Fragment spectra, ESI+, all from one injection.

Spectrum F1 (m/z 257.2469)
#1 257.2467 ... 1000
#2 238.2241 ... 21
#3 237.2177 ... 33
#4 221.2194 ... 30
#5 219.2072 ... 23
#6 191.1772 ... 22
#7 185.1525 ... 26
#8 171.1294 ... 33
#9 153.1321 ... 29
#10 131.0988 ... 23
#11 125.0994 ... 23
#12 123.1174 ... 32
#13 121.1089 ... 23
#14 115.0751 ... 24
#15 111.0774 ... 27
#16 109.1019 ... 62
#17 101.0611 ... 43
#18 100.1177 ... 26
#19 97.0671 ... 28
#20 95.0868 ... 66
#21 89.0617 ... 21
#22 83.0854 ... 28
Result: The ion is C16H33O2+. Retention 453 s.

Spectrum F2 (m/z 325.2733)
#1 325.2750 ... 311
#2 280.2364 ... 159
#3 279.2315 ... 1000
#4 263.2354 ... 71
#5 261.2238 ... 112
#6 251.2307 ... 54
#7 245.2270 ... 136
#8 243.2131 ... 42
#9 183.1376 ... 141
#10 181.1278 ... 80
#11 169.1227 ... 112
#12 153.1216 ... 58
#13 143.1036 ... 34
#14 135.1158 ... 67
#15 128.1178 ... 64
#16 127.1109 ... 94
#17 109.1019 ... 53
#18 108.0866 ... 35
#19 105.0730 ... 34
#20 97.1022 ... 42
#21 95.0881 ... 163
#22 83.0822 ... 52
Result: C20H37O3+; most likely C20H36O3 as [M+H]+. No structure assigned. Retention 453 s.
Peak assignments: 325.2750 = C20H37O3+ precursor; 279.2315 = C18H31O2+; 263.2354 = C18H31O+; 245.2270 = C18H29+; 183.1376 = C11H19O2+; 169.1227 = C10H17O2+; 135.1158 = C10H15+; 127.1109 = C8H15O+; 109.1019 = C8H13+; 97.1022 = C7H13+

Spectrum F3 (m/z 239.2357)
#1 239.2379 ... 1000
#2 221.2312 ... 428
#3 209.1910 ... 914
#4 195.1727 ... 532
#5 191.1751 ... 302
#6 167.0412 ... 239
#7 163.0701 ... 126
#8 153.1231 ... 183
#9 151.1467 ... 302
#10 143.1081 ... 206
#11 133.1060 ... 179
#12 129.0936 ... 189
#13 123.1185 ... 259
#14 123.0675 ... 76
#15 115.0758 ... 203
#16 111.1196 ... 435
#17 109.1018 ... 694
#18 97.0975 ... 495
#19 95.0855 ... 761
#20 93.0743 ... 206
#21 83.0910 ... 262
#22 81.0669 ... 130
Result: C16H31O+; most likely C16H30O as [M+H]+. No structure assigned. Retention 454 s.

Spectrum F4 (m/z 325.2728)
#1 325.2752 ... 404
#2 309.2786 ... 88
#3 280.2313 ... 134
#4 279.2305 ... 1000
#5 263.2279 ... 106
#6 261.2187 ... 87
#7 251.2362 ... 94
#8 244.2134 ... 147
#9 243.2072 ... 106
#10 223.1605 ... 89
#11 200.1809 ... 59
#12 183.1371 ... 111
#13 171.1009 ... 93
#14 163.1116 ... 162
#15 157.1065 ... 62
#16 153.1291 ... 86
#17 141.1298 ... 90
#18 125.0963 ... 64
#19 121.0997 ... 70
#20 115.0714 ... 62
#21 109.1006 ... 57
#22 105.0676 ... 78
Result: Tentative composition C20H37O3+. Retention 456 s.
Peak assignments: 325.2752 = C20H37O3+ precursor; 279.2305 = C18H31O2+; 261.2187 = C18H29O+; 251.2362 = C17H31O+; 183.1371 = C11H19O2+; 171.1009 = C9H15O3+; 163.1116 = C11H15O+; 125.0963 = C8H13O+; 121.0997 = C9H13+; 109.1006 = C8H13+

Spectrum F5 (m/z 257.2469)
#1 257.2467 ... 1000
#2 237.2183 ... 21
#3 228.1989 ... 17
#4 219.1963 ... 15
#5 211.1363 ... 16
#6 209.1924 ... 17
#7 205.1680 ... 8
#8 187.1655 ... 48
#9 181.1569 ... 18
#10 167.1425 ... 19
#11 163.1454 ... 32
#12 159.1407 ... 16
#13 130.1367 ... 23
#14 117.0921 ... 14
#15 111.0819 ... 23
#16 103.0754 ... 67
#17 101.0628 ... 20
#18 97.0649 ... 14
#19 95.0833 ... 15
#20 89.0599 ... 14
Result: C16H33O2+; most likely C16H32O2 as [M+H]+. No structure assigned. Retention 456 s.

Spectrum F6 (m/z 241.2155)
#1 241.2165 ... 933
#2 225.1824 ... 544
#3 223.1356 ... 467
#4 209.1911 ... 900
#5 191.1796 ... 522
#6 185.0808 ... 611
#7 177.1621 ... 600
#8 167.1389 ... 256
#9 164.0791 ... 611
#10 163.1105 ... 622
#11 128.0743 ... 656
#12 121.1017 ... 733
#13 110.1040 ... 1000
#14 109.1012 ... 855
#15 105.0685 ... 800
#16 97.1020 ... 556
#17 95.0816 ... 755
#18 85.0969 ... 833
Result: Tentative composition C15H29O2+. Retention 456 s.

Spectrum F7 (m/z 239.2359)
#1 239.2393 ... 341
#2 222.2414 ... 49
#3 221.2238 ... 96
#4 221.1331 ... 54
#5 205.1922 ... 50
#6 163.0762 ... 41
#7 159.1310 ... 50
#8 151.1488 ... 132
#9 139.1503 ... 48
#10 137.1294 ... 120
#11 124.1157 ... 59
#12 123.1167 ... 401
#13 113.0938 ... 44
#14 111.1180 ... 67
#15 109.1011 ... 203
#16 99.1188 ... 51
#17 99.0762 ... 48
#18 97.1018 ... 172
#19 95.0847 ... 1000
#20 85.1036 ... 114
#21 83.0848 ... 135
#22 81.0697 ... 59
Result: [M+H-H2O]+ of C16H32O2; a weak lead is Palmitic acid, CCCCCCCCCCCCCCCC(=O)O or something close to it. Retention 457 s.
Peak assignments: 239.2393 = C16H31O+ precursor; 151.1488 = C11H19+; 123.1167 = C9H15+; 111.1180 = C8H15+; 109.1011 = C8H13+; 97.1018 = C7H13+; 95.0847 = C7H11+; 83.0848 = C6H11+; 81.0697 = C6H9+
Chance of each structure for C16H32O2 [M+H-H2O]+: Palmitic acid, CCCCCCCCCCCCCCCC(=O)O: 61%; something else: 39%

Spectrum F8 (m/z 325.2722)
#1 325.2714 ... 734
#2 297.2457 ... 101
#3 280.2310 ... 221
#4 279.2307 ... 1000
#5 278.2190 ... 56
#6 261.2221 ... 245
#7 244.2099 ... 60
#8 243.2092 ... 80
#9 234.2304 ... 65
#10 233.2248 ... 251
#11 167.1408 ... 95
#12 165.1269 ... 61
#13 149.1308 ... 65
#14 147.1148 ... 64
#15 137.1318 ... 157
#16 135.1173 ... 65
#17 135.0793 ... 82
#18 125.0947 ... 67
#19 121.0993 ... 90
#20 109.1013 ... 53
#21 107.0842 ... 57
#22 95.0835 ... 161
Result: C20H37O3+; most likely C20H36O3 as [M+H]+. No structure assigned. Retention 458 s.
Peak assignments: 325.2714 = C20H37O3+ precursor; 279.2307 = C18H31O2+; 261.2221 = C18H29O+; 243.2092 = C18H27+; 233.2248 = C17H29+; 165.1269 = C11H17O+; 137.1318 = C10H17+; 135.1173 = C10H15+; 135.0793 = C9H11O+; 125.0947 = C8H13O+; 109.1013 = C8H13+; 107.0842 = C8H11+

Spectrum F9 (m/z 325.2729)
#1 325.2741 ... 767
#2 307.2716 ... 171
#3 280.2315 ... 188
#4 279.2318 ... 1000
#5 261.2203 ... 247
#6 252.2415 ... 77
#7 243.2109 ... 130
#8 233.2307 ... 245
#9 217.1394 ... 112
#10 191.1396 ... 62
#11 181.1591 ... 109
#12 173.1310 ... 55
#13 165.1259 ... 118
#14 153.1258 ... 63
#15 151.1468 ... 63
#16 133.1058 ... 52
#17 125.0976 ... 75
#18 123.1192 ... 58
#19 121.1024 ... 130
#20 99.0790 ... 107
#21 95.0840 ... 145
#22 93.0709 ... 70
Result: C20H37O3+; most likely C20H36O3 as [M+H]+. No structure assigned. Retention 459 s.
Peak assignments: 325.2741 = C20H37O3+ precursor; 279.2318 = C18H31O2+; 261.2203 = C18H29O+; 243.2109 = C18H27+; 181.1591 = C12H21O+; 173.1310 = C13H17+; 165.1259 = C11H17O+; 153.1258 = C10H17O+; 151.1468 = C11H19+; 99.0790 = C6H11O+; 93.0709 = C7H9+

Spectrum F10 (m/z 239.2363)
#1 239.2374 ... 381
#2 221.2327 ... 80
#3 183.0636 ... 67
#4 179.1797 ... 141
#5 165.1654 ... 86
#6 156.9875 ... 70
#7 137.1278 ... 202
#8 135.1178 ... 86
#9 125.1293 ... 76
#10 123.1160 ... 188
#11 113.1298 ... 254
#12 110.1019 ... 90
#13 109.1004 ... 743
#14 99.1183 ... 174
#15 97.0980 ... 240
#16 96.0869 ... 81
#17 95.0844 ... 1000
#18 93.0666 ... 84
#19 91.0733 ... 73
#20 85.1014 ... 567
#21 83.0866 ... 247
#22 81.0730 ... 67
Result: C16H31O+; most likely C16H32O2 as [M+H-H2O]+. No structure assigned. Class: Fatty Acyls. This scan alone may not settle the call. Retention 460 s.
Peak assignments: 239.2374 = C16H31O+ precursor; 179.1797 = C13H23+; 123.1160 = C9H15+; 109.1004 = C8H13+; 95.0844 = C7H11+; 85.1014 = C6H13+; 83.0866 = C6H11+
Chance of each structure for C16H32O2 [M+H-H2O]+: Palmitic acid, CCCCCCCCCCCCCCCC(=O)O: 42%; 2,3-dimethyltetradecanoic acid, CCCCCCCCCCCC(C)C(C)C(=O)O: 3%; something else: 55%

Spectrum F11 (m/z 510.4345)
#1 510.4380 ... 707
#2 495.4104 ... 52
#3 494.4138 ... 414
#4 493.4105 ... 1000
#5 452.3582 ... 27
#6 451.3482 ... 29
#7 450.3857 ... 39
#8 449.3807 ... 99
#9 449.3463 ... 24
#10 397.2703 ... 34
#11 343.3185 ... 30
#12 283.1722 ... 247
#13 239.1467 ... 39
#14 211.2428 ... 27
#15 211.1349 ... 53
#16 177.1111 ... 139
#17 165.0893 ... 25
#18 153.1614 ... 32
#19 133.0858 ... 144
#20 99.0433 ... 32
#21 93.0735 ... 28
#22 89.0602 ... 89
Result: [M+NH4]+ of C27H56O7; a weak lead is CCCCCCCCCCCCCCCOCCOCCOCCOCCOCCOCCO or something close to it. Retention 462 s.
Peak assignments: 510.4380 = C27H60NO7+ precursor; 493.4105 = C27H57O7+; 449.3807 = C25H53O6+
Chance of each structure for C27H56O7 [M+NH4]+: CCCCCCCCCCCCCCCOCCOCCOCCOCCOCCOCCO: 61%; something else: 39%

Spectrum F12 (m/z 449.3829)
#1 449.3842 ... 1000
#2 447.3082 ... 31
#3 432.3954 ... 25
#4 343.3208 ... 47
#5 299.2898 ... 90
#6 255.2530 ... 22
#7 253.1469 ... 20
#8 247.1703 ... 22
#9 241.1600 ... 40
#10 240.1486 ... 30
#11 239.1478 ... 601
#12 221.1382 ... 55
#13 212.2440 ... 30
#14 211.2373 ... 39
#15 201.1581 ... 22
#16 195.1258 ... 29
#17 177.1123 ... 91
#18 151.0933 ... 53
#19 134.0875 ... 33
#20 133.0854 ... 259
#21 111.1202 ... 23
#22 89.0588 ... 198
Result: [M+H]+ of C25H52O6; a weak lead is CCCCCCCCCCCCCCCOCCOCCOCCOCCOCCO or something close to it. Retention 463 s.
Peak assignments: 449.3842 = C25H53O6+ precursor; 343.3208 = C21H43O3+; 239.1478 = C10H23O6+
Chance of each structure for C25H52O6 [M+H]+: CCCCCCCCCCCCCCCOCCOCCOCCOCCOCCO: 55%; something else: 45%

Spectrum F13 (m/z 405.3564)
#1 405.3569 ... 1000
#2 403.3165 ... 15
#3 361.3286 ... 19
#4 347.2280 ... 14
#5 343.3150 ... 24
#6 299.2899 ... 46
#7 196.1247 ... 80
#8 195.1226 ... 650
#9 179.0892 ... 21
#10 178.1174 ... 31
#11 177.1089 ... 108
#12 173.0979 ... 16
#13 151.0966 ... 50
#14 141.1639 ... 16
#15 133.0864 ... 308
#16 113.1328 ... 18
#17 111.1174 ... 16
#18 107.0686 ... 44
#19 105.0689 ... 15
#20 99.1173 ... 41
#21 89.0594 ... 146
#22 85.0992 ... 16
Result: [M+H]+ of C23H48O5; a weak lead is 2-[2-[2-(2-pentadecoxyethoxy)ethoxy]ethoxy]ethanol, CCCCCCCCCCCCCCCOCCOCCOCCOCCO or something close to it. Retention 464 s.
Peak assignments: 405.3569 = C23H49O5+ precursor; 195.1226 = C8H19O5+; 151.0966 = C6H15O4+; 99.1173 = C7H15+
Chance of each structure for C23H48O5 [M+H]+: 2-[2-[2-(2-pentadecoxyethoxy)ethoxy]ethoxy]ethanol, CCCCCCCCCCCCCCCOCCOCCOCCOCCO: 64%; something else: 36%

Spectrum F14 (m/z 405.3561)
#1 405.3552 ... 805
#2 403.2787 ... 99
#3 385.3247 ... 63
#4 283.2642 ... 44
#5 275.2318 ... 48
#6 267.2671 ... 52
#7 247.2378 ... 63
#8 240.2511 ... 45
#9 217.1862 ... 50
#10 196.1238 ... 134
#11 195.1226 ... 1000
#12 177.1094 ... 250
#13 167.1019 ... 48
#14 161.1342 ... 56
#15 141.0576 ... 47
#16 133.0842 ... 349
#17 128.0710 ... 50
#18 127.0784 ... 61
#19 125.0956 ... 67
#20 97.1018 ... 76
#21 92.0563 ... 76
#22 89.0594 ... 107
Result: C23H49O5+; most likely C23H48O5 as [M+H]+. No structure assigned. Retention 466 s.
Peak assignments: 405.3552 = C23H49O5+ precursor; 195.1226 = C8H19O5+; 125.0956 = C8H13O+; 97.1018 = C7H13+
Chance of each structure for C23H48O5 [M+H]+: 2-[2-[2-(2-pentadecoxyethoxy)ethoxy]ethoxy]ethanol, CCCCCCCCCCCCCCCOCCOCCOCCOCCO: 30%; 1-[2-[2-[2-(2-pentoxyethoxy)ethoxy]ethoxy]ethoxy]decane, CCCCCCCCCCOCCOCCOCCOCCOCCCCC: 5%; 1-[2-[2-[2-(2-heptoxyethoxy)ethoxy]ethoxy]ethoxy]octane, CCCCCCCCOCCOCCOCCOCCOCCCCCCC: 4%; 2-[2-[2-(2-pentadecan-8-yloxyethoxy)ethoxy]ethoxy]ethanol, CCCCCCCC(CCCCCCC)OCCOCCOCCOCCO: 4%; something else: 57%

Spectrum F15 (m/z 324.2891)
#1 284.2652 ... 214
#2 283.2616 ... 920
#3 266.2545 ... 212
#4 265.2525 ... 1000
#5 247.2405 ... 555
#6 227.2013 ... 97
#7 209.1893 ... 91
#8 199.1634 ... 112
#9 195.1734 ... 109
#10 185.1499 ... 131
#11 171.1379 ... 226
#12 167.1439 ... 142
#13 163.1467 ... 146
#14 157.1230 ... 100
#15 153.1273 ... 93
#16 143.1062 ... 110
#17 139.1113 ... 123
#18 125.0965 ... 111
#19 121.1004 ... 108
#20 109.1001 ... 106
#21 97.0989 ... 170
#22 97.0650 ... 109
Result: Tentative composition C20H38NO2+. Retention 467 s.
Peak assignments: 283.2616 = C18H35O2+; 265.2525 = C18H33O+; 247.2405 = C18H31+; 227.2013 = C14H27O2+; 209.1893 = C14H25O+; 195.1734 = C13H23O+; 171.1379 = C10H19O2+; 167.1439 = C11H19O+; 163.1467 = C12H19+; 157.1230 = C9H17O2+; 153.1273 = C10H17O+; 143.1062 = C8H15O2+; 139.1113 = C9H15O+; 125.0965 = C8H13O+; 121.1004 = C9H13+; 109.1001 = C8H13+; 97.0650 = C6H9O+

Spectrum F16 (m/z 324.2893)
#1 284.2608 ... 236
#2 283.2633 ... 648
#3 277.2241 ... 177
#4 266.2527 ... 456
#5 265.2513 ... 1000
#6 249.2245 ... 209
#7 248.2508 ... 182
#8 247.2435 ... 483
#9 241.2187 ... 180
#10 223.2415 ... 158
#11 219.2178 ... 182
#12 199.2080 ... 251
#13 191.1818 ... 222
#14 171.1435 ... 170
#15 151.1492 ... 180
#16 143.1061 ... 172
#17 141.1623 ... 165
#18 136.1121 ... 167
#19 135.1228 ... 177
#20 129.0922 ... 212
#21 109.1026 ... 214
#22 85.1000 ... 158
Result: The ion is C20H38NO2+. Retention 468 s.

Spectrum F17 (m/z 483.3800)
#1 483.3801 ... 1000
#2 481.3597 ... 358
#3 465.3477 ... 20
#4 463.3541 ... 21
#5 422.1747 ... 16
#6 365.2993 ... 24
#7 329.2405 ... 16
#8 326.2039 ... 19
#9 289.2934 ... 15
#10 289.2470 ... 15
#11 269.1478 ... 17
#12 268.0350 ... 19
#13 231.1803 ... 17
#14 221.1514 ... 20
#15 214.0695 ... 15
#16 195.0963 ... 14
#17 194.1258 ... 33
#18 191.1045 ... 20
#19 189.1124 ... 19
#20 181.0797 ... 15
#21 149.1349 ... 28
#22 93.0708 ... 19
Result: Tentative composition C30H52NaO3+. This scan alone may not settle the call. Retention 469 s.

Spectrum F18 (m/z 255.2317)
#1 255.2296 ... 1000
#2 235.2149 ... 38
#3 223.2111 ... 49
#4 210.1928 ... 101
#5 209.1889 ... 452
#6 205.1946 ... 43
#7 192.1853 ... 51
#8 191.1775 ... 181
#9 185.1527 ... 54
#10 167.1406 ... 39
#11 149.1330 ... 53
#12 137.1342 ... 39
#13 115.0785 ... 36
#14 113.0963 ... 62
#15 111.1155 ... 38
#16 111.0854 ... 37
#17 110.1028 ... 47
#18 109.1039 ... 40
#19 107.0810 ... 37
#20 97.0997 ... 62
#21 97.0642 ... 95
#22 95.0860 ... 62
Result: Likely the lipid FA 14:1 ethyl ester (C16H30O2, [M+H]+). Retention 470 s.
Peak assignments: 255.2296 = C16H31O2+ precursor; 209.1889 = C14H25O+; 205.1946 = C15H25+; 191.1775 = C14H23+; 185.1527 = C11H21O2+; 113.0963 = C7H13O+; 111.1155 = C8H15+; 97.0642 = C6H9O+; 95.0860 = C7H11+

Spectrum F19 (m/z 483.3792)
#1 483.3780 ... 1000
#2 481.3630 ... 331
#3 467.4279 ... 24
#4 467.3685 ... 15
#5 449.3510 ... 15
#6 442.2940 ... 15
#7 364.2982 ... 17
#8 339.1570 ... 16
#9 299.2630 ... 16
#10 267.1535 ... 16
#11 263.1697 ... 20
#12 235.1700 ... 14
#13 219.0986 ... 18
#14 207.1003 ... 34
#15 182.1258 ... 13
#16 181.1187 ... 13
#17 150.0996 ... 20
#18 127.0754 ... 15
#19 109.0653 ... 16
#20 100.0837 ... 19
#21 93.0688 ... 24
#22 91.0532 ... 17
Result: Tentative composition C30H52NaO3+. This scan alone may not settle the call. Retention 470 s.

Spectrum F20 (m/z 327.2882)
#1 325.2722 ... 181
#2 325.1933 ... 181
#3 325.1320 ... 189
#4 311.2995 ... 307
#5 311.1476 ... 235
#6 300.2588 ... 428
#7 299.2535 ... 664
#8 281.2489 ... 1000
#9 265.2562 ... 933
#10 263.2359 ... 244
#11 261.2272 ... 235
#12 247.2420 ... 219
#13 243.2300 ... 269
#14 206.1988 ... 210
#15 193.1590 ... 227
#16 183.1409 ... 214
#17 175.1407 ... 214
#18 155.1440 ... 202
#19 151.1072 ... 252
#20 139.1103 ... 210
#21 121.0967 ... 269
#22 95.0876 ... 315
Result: C20H39O3+; most likely C20H38O3 as [M+H]+. No structure assigned. Some main peaks are unassigned, so the spectrum may be mixed. Retention 472 s.

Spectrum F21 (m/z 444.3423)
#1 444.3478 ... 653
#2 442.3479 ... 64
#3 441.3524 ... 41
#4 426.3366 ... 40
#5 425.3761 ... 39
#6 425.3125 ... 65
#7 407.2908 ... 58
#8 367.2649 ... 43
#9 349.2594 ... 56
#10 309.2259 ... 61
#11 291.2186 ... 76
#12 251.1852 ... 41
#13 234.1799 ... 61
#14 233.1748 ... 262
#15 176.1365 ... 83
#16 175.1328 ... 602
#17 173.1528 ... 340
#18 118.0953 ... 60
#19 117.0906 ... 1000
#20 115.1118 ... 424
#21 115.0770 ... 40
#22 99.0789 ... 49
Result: Tentative composition C28H46NO3+. This scan alone may not settle the call. Retention 473 s.
Peak assignments: 444.3478 = C28H46NO3+ precursor; 367.2649 = C25H35O2+; 175.1328 = C9H19O3+; 173.1528 = C10H21O2+; 117.0906 = C6H13O2+; 115.1118 = C7H15O+; 99.0789 = C6H11O+

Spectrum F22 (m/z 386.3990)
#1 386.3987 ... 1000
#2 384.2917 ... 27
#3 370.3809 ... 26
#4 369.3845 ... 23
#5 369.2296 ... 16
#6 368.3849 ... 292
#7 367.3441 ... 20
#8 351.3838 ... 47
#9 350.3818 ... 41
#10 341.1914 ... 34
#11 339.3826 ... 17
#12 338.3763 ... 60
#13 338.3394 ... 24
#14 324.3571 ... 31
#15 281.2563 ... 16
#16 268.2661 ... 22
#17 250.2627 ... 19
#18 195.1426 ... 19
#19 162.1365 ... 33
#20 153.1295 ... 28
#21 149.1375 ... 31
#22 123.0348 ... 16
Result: C24H52NO2+; most likely C24H51NO2 as [M+H]+. No structure assigned. Retention 473 s.

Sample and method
Organism or sample type: Homo sapiens
MS platform: maXis
Preparation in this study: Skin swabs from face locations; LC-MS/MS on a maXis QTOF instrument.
Treatment: Colgate facial cleanser
Material: facial skin swab
Time: day 1, 8 hours after first use
Dataset: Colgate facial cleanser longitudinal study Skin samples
